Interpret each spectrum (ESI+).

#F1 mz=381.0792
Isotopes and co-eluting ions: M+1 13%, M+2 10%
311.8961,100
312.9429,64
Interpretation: Likely inorganic or metal-containing ion. A better scan would help confirm this. RT = 481 s Energy setting: 35.

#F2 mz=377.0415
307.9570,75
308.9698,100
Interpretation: Likely inorganic or metal-containing ion. A better scan would help confirm this. RT = 577 s Energy setting: 35.

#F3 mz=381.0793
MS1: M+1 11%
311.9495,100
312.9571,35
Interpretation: Likely inorganic or metal-containing ion. A better scan would help confirm this. RT = 494 s Energy setting: 35.

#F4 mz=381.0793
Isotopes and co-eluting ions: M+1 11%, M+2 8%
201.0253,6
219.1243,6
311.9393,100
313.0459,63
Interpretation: Likely inorganic or metal-containing ion. A better scan would help confirm this. RT = 467 s Energy setting: 35.

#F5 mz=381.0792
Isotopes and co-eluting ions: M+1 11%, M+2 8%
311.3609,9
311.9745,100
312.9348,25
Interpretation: Likely inorganic or metal-containing ion. RT = 475 s Energy setting: 35.

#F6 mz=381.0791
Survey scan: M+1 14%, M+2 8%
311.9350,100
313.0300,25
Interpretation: Likely inorganic or metal-containing ion. RT = 471 s Energy setting: 35.

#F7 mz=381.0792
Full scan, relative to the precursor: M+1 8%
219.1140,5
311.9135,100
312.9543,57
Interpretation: Likely inorganic or metal-containing ion. RT = 483 s Energy setting: 35.

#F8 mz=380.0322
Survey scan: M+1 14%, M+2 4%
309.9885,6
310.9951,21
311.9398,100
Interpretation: Likely inorganic or metal-containing ion. A better scan would help confirm this. RT = 562 s Energy setting: 35.

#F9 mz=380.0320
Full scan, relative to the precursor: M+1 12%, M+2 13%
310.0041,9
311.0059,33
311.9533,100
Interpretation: Likely inorganic or metal-containing ion. A better scan would help confirm this. RT = 564 s Energy setting: 35.

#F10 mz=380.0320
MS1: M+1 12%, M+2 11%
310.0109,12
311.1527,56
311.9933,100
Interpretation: Likely inorganic or metal-containing ion. A better scan would help confirm this. RT = 568 s Energy setting: 35.

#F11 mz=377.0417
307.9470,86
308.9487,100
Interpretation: Likely inorganic or metal-containing ion. A better scan would help confirm this. RT = 579 s Energy setting: 35.

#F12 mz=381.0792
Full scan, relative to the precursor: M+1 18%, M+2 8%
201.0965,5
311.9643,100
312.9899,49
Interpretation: Likely inorganic or metal-containing ion. A better scan would help confirm this. RT = 473 s Energy setting: 35.

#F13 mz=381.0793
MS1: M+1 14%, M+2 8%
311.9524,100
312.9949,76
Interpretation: Likely inorganic or metal-containing ion. A better scan would help confirm this. RT = 498 s Energy setting: 35.

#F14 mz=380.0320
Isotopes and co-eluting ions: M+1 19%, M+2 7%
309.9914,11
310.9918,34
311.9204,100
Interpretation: Likely inorganic or metal-containing ion. A better scan would help confirm this. RT = 556 s Energy setting: 35.

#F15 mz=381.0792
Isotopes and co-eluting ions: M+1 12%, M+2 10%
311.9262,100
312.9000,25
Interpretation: Likely inorganic or metal-containing ion. RT = 487 s Energy setting: 35.

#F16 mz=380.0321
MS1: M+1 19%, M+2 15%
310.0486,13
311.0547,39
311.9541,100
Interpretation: Likely inorganic or metal-containing ion. A better scan would help confirm this. RT = 552 s Energy setting: 35.

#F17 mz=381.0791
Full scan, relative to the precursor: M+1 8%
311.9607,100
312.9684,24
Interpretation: Likely inorganic or metal-containing ion. A better scan would help confirm this. RT = 495 s Energy setting: 35.

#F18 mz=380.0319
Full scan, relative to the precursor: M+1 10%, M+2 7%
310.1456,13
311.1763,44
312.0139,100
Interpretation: Likely inorganic or metal-containing ion. A better scan would help confirm this. RT = 560 s Energy setting: 35.

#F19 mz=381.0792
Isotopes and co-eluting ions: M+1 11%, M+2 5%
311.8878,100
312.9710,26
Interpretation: Likely inorganic or metal-containing ion. A better scan would help confirm this. RT = 491 s Energy setting: 35.

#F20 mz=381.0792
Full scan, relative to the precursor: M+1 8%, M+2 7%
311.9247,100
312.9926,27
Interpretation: Likely inorganic or metal-containing ion. A better scan would help confirm this. RT = 479 s Energy setting: 35.

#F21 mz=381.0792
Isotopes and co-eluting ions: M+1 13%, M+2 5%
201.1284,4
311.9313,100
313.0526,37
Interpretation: Likely inorganic or metal-containing ion. A better scan would help confirm this. RT = 469 s Energy setting: 35.

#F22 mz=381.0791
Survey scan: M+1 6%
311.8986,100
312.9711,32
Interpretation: Likely inorganic or metal-containing ion. RT = 500 s Energy setting: 35.

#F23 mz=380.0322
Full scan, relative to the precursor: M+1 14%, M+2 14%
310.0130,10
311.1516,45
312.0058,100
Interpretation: Likely inorganic or metal-containing ion. A better scan would help confirm this. RT = 566 s Energy setting: 35.

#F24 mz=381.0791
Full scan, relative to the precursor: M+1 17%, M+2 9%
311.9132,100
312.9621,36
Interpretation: Likely inorganic or metal-containing ion. RT = 485 s Energy setting: 35.

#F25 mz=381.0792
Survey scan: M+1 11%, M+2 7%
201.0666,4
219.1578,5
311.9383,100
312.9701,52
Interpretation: Likely inorganic or metal-containing ion. RT = 477 s Energy setting: 35.

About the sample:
Organism listed for the study: Spinacia oleracea
Instrument: LTQ-FT (Thermo Fisher Scientific)
This injection: organism: Spinacia oleracea; cultivar: Wasesaradaakari; treatment: no film; tissue: leaf
